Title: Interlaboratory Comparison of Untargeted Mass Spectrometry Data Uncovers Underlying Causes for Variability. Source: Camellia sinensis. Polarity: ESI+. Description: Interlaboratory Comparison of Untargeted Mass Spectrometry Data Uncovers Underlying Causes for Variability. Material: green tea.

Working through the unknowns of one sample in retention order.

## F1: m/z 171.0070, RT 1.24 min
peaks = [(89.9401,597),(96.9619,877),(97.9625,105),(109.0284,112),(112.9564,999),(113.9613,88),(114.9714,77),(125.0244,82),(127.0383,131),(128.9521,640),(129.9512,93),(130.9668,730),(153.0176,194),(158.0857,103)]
Reads as inorganic or metal-containing ion.

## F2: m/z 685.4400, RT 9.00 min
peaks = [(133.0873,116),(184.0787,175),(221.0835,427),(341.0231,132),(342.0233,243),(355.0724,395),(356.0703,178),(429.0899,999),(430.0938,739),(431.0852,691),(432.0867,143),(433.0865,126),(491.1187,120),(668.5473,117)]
Reads as siloxane background ion.

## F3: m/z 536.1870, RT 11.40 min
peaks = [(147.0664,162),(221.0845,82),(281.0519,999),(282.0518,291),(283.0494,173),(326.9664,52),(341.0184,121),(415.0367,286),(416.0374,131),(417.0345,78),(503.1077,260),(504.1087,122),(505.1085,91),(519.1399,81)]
Reads as siloxane background ion.

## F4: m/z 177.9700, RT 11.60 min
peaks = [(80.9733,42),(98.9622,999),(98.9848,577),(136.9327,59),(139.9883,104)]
Reads as inorganic or metal-containing ion.
